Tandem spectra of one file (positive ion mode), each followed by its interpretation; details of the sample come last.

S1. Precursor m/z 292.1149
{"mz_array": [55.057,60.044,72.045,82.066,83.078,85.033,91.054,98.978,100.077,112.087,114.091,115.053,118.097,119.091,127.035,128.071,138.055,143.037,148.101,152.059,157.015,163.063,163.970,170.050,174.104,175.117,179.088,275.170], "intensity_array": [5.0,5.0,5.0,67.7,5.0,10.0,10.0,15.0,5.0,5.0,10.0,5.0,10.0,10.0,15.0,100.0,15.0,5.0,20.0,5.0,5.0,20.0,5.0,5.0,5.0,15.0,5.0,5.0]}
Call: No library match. Formula: undetermined. Low-mass fragments fit 72.045 C3H6NO+, 60.044 C2H6NO+. Observed at 4.6 min.

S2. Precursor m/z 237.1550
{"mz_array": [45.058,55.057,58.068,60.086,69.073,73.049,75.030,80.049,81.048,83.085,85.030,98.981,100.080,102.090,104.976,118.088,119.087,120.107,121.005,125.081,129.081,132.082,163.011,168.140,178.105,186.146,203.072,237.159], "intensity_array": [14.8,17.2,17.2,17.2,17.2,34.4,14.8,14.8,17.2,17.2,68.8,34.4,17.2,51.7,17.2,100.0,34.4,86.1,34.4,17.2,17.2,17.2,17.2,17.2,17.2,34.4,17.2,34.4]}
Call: Composition C11H22N2NaO2+; not identified further. Another ion of the same compound would help confirm this. Some main peaks are unassigned, so the spectrum may be mixed. The spectrum may be mixed. Observed at 4.6 min.

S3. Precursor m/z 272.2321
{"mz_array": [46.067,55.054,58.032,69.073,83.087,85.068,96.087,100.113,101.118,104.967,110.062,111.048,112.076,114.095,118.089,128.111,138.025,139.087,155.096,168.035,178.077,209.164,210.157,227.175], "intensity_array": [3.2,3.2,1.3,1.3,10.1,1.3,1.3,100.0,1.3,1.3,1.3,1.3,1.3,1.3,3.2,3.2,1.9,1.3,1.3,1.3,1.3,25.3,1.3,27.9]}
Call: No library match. Candidate ion formulas, none certain: C14H30N3O2+ (44% of fragment height). Low-mass fragments fit 100.113 C6H14N+. Observed at 4.6 min.

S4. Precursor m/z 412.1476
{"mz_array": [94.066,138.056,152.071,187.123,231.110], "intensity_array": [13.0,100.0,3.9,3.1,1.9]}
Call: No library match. Candidate ion formulas, none certain: C21H22N3O6+ (100% of fragment height). Low-mass fragments fit 94.066 C6H8N+. Observed at 4.5 min.

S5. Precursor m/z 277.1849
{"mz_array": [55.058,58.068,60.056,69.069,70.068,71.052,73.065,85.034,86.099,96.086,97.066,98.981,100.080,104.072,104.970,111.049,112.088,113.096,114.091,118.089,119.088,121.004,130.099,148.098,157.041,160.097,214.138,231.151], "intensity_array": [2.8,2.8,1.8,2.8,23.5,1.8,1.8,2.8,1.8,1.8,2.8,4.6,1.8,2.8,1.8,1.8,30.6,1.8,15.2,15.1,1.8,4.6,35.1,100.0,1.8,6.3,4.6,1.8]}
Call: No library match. Candidate ion formulas, none certain: C11H25N4O4+ (62% of fragment height). Observed at 4.6 min.

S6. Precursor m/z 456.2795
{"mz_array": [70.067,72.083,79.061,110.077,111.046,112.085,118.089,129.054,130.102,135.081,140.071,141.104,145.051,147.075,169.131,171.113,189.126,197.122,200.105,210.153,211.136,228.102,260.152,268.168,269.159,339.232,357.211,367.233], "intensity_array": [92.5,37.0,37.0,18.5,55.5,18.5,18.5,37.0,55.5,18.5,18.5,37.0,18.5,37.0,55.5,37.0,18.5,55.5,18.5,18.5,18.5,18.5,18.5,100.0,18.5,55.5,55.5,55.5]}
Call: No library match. Formula: undetermined. Low-mass fragments fit 111.046 C6H7O2+, 72.083 C4H10N+, 70.067 C4H8N+. Commonly read as 70.067 (proline immonium), though other structures fit. Observed at 4.6 min.

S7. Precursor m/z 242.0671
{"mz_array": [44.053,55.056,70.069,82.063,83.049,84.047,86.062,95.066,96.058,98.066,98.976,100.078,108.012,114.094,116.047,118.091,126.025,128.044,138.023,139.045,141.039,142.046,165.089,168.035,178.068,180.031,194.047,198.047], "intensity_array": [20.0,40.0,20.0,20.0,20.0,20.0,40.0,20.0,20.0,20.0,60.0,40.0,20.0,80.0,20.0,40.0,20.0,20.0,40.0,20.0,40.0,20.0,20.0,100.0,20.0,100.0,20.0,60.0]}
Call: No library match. Formula: undetermined. Low-mass fragments fit 114.094 C6H12NO+, 86.062 C4H8NO+. Observed at 4.6 min.

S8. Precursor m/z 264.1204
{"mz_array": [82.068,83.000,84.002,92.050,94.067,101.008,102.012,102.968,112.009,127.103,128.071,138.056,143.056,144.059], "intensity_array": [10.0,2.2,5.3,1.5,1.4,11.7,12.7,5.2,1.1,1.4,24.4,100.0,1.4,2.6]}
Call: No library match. Candidate ion formulas, none certain: C14H18NO4+ (62% of fragment height). Observed at 4.5 min.

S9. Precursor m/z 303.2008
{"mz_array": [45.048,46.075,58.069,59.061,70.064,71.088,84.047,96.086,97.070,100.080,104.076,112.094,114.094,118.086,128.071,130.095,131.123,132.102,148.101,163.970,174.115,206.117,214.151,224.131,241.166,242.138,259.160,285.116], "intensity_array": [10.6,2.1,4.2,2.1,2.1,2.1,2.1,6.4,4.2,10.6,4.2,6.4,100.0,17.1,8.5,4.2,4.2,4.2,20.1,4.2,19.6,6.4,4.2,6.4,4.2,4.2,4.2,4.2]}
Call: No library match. Candidate ion formulas, none certain: C13H27N4O4+ (61% of fragment height). Low-mass fragments fit 118.086 C5H12NO2+. Observed at 4.6 min.

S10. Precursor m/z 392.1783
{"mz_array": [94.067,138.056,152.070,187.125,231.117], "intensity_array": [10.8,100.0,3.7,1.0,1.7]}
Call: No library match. Candidate ion formulas, none certain: C19H26N3O6+ (100% of fragment height). Low-mass fragments fit 94.067 C6H8N+. Observed at 4.5 min.

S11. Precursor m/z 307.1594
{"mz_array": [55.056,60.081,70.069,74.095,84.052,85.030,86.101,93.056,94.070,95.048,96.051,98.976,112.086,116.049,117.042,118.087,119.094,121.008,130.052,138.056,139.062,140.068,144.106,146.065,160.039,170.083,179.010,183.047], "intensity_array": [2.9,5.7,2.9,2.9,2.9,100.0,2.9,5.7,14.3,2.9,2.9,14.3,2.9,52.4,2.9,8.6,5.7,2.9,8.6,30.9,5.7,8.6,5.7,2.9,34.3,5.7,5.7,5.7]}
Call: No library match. Formula: undetermined. Low-mass fragments fit 118.087 C5H12NO2+, 85.030 C4H5O2+, 60.081 C3H10N+. Commonly read as 85.030 (the acylcarnitine marker), though other structures fit. Observed at 4.5 min.

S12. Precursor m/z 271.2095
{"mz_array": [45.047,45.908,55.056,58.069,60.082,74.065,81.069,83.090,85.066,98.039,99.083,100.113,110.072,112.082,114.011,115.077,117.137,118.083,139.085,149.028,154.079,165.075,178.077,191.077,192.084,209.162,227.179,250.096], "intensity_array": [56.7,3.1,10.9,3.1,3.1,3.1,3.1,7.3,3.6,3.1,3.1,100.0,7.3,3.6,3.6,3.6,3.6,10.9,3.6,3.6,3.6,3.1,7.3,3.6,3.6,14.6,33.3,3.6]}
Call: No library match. Formula: undetermined. Low-mass fragments fit 100.113 C6H14N+, 55.056 C4H7+. Observed at 4.5 min.

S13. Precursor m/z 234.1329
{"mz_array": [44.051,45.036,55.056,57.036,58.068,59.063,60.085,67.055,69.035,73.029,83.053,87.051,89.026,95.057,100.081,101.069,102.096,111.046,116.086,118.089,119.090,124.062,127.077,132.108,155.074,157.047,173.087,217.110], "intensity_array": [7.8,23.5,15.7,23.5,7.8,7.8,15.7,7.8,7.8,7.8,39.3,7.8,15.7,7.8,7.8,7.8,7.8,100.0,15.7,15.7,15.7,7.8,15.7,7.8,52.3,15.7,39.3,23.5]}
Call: Ion formula probably C10H20NO5+. Some main peaks are unassigned, so the spectrum may be mixed. Observed at 4.5 min.

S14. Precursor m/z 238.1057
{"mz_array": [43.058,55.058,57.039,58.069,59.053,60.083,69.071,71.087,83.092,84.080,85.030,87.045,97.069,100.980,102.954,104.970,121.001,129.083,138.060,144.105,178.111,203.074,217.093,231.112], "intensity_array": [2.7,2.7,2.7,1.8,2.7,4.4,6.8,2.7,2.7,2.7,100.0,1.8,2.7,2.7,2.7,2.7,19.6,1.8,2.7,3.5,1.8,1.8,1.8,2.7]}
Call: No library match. Candidate ion formulas, none certain: C12H16NO4+ (38% of fragment height). Low-mass fragments fit 85.030 C4H5O2+, 69.071 C5H9+. Observed at 4.5 min.

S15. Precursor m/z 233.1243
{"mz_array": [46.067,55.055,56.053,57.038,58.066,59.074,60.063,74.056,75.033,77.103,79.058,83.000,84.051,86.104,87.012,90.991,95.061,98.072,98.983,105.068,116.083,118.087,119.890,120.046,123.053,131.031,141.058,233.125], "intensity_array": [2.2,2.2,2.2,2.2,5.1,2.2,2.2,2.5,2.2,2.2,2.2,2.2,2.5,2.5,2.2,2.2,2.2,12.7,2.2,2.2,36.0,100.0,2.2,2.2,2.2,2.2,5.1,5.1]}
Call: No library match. Formula: undetermined. Low-mass fragments fit 118.087 C5H12NO2+, 58.066 C3H8N+. Observed at 4.5 min.

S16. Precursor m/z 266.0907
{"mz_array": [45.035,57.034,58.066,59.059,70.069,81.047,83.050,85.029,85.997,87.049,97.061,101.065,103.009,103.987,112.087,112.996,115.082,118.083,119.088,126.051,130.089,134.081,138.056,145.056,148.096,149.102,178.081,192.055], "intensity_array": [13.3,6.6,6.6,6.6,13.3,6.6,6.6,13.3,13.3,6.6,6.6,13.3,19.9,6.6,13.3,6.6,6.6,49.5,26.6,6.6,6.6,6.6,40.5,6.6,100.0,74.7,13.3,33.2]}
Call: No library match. Formula: undetermined. Low-mass fragments fit 134.081 C5H12NO3+, 81.047 C4H5N2+, 58.066 C3H8N+, 57.034 C3H5O+, 45.035 C2H5O+. Observed at 4.6 min.

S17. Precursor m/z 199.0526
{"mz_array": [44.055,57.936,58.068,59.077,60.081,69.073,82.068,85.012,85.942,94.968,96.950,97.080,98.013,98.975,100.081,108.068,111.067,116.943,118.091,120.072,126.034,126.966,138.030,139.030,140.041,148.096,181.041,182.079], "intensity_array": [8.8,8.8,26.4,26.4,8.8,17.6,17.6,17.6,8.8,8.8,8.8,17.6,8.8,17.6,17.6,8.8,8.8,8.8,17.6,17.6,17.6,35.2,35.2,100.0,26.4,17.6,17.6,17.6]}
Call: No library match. Formula: undetermined. Observed at 4.5 min.

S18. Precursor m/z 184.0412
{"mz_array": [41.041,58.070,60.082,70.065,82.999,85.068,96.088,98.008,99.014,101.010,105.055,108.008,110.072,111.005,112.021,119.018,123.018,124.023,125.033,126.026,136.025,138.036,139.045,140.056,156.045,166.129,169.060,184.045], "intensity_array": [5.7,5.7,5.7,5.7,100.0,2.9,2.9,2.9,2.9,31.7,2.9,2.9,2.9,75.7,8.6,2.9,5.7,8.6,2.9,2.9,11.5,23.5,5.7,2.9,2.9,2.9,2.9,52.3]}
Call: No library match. Formula: undetermined. Neutral losses: CH2O2 to 138.036. Low-mass fragments fit 70.065 C4H8N+. Observed at 4.6 min.

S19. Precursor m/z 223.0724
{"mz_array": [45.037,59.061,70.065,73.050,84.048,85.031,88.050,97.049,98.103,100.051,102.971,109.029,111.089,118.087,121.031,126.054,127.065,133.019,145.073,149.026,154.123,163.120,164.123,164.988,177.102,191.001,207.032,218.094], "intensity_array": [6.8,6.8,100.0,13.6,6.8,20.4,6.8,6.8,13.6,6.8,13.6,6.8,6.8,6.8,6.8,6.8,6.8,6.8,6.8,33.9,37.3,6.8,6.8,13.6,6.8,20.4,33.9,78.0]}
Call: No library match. Formula: undetermined. Low-mass fragments fit 70.065 C4H8N+, 59.061 C2H7N2+. Commonly read as 70.065 (proline immonium), though other structures fit. Observed at 4.5 min.

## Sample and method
Organism: Haliotis discus hannai
Mass spectrometer: ABI Sciex 5600 TripleTOF
Study design: Juvenile Pacific abalone were acclimated at 10 °C or 30 °C for 62 days, then exposed to acute 31 °C heat stress. Hepatopancreas metabolomes were compared before and after heat exposure to study metabolic adaptation to heat.
Treatment: 31 °C acute heat for 3 hours
Method: positive ion mode, HILIC
Acclimation: 30 °C for 62 days
Material: hepatopancreas
Run details: chromatography: HILIC; Acquity UPLC BEH Amide (100 x 2.1mm, 1.7µm)
Study: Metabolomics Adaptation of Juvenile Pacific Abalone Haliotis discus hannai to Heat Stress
